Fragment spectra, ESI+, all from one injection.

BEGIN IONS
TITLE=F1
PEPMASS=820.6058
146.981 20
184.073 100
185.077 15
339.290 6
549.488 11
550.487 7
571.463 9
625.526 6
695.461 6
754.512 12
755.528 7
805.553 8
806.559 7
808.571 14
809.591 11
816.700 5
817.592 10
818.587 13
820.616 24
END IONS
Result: Ion formula probably C44H87NO10P+. Likely class: Glycerophospholipids. (p = 0.83). Retention time: 962 s.
Peaks:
  339.290 C21H39O3+
  549.488 C35H65O4+
  550.487 C34H64NO4+
  571.463 C33H63O7+
  820.616 C44H87NO10P+ (precursor)

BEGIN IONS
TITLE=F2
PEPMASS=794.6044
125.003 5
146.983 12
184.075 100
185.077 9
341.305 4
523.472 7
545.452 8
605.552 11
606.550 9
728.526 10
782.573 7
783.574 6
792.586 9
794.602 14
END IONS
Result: C46H85NO7P+; most likely C46H84NO7P as [M+H]+. No structure assigned. Likely class: Glycerophospholipids. (p = 0.96). Retention time: 965 s.
Peaks:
  341.305 C21H41O3+
  523.472 C33H63O4+
  605.552 C39H73O4+
  606.550 C38H72NO4+
  794.602 C46H85NO7P+ (precursor)

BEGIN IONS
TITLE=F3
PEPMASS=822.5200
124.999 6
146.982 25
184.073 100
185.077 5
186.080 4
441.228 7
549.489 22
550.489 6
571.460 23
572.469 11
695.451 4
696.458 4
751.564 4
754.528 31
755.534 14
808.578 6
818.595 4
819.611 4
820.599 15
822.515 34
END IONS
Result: C45H77NO10P+; most likely C45H76NO10P as [M+H]+. No structure assigned. This scan alone may not settle the call. (p = 0.80). Retention time: 969 s.
Peaks:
  549.489 C35H65O4+
  550.489 C34H64NO4+
  571.460 C33H63O7+
  572.469 C36H62NO4+
  696.458 C38H67NO8P+

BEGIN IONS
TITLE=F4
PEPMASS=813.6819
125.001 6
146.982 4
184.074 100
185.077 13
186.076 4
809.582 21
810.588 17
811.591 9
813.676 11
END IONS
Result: C47H94N2O6P+; most likely C47H93N2O6P as [M+H]+. No structure assigned. Likely class: Sphingolipids. (p = 0.89). Retention time: 969 s.

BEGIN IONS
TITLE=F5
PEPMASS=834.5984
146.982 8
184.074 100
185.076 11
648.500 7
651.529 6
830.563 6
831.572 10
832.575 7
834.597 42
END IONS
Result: Probably PC 40:6, C48H84NO8P, as [M+H]+. (p = 0.81). Retention time: 972 s.
Peaks:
  648.500 C35H71NO7P+
  834.597 C48H85NO8P+ (precursor)

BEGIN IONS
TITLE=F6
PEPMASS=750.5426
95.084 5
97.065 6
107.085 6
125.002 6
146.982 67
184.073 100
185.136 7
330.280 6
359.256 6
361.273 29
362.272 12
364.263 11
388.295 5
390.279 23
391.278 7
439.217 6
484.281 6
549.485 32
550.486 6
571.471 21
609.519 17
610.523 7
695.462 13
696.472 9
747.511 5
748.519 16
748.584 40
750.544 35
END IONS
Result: Ion formula C43H77NO7P+; adduct and structure open. Likely class: Glycerophospholipids. This scan alone may not settle the call. (p = 0.95). Retention time: 972 s.
Peaks:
  95.084 C7H11+
  97.065 C6H9O+
  107.085 C8H11+
  330.280 C22H36NO+
  359.256 C23H35O3+
  361.273 C23H37O3+
  362.272 C22H36NO3+
  388.295 C21H43NO3P+
  484.281 C25H43NO6P+
  750.544 C43H77NO7P+ (precursor)

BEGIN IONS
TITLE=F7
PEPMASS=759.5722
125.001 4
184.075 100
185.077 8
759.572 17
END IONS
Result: A weak lead: PC 34:2, C42H80NO8P, [M+H]+. What was isolated is the M+1 isotope of that ion. (p = 0.50). Retention time: 973 s.

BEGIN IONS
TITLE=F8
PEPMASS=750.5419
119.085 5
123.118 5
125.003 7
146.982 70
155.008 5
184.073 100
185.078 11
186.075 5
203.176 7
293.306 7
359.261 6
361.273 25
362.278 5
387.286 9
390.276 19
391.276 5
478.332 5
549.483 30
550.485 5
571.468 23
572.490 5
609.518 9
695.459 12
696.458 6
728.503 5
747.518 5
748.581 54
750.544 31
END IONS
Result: Ion formula probably C43H77NO7P+. Likely class: Glycerophospholipids. This scan alone may not settle the call. (p = 0.88). Retention time: 973 s.
Peaks:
  119.085 C9H11+
  123.118 C9H15+
  359.261 C23H35O3+
  361.273 C23H37O3+
  390.276 C20H41NO4P+
  478.332 C24H49NO6P+
  750.544 C43H77NO7P+ (precursor)

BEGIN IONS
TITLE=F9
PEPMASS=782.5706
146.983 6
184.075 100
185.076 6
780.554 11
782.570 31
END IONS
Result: Ion formula probably C44H81NO8P+. (p = 0.70). Retention time: 979 s.

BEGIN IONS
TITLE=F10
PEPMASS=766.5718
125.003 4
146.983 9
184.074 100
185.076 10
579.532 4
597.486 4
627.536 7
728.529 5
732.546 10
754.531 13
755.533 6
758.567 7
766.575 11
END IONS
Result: Ion formula C44H81NO7P+; adduct and structure open. This scan alone may not settle the call. (p = 0.96). Retention time: 979 s.

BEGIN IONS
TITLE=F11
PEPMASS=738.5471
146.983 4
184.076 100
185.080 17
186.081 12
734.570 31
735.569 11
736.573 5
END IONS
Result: Ion formula probably C42H77NO7P+. (p = 0.69). Retention time: 981 s.

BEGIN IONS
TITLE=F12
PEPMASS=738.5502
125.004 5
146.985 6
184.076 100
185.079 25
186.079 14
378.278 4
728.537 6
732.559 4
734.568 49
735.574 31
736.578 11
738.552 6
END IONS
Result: Ion formula probably C42H77NO7P+. Retention time: 982 s.

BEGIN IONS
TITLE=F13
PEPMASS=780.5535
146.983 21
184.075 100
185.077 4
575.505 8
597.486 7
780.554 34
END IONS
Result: Ion formula probably C42H80NNaO8P+. Likely class: Glycerophospholipids. (p = 0.62). Retention time: 983 s.

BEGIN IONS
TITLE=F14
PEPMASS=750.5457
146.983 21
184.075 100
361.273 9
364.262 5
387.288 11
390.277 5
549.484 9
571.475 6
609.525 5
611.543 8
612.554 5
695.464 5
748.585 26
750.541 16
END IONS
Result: Ion formula probably C40H81NO7PS+. Likely class: Glycerophospholipids. (p = 0.62). Retention time: 983 s.

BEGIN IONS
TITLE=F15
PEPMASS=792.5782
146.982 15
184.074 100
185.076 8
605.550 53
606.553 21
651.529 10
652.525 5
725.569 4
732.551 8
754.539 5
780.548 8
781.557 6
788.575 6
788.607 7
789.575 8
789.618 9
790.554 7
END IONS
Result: Probably PC 34:1;O2, C42H82NO10P, as [M+H]+. This scan alone may not settle the call. (p = 0.78). Retention time: 985 s.
Peaks:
  652.525 C35H75NO7P+
  725.569 C39H82O9P+ loss of C3HNO
  732.551 C40H79NO8P+ loss of C2H4O2

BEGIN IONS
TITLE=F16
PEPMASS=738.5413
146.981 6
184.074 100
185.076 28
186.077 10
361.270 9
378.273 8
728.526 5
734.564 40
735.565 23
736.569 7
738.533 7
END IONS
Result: Ion formula probably C42H77NO7P+. Retention time: 985 s.

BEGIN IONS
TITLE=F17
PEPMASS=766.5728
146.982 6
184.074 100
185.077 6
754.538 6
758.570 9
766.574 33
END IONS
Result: Ion formula probably C44H81NO7P+. Likely class: Glycerophospholipids. (p = 0.87). Retention time: 986 s.

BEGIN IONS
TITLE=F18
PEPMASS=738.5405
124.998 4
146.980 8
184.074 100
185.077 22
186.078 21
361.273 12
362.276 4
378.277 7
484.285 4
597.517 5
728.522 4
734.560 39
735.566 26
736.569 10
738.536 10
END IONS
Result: Ion formula probably C42H77NO7P+. Likely class: Glycerophospholipids. (p = 0.69). Retention time: 987 s.
Peaks:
  361.273 C23H37O3+
  484.285 C25H43NO6P+

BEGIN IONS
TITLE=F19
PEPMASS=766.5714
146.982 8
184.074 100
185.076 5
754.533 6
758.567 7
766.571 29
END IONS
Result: Ion formula probably C44H81NO7P+. Likely class: Glycerophospholipids. (p = 0.87). Retention time: 987 s.

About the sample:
Species: Homo sapiens
Instrument: maXis
Clinical group: cystic fibrosis
Extract: ethyl acetate:methanol:water 2:2:1
Material: lung tissue
Study: Cystic Fibrosis Human lung tissue
Accession: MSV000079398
